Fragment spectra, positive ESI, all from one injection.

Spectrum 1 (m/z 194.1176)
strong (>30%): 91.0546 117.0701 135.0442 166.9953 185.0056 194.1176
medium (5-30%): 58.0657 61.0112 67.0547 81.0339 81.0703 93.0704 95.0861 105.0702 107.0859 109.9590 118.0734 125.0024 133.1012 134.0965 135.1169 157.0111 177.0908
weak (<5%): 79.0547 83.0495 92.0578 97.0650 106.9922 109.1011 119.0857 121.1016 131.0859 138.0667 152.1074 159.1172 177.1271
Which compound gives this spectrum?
Small ions: 134.0965 C9H12N+, 117.0701 C9H9+, 107.0859 C8H11+, 105.0702 C8H9+, 95.0861 C7H11+, 93.0704 C7H9+, 91.0546 C7H7+, 81.0703 C6H9+, 81.0339 C5H5O+, 67.0547 C5H7+, 58.0657 C3H8N+. Possible markers: 91.0546 (benzyl or tropylium). RT 4.7 min.

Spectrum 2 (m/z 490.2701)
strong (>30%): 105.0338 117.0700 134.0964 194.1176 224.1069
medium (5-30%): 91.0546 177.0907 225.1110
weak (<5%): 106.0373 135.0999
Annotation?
Small ions: 134.0964 C9H12N+, 117.0700 C9H9+, 91.0546 C7H7+. RT 4.7 min.

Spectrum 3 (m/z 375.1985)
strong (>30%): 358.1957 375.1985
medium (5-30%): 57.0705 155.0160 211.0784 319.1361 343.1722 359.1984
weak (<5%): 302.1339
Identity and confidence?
Small ions: 57.0705 C4H9+. RT 4.7 min.

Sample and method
Organism: Euphorbiaceae
Instrument: Q-Exactive Plus
Preparation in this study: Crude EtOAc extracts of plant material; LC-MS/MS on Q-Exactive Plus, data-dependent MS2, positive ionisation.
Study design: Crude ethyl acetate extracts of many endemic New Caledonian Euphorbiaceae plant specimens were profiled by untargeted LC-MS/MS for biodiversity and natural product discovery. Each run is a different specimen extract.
Method: Q-Exactive Plus, ddMS2, positive mode
Material: plant crude extract
Setting: New Caledonia
Extract: ethyl acetate
Title: New Caledonian Euphorbiaceae part2
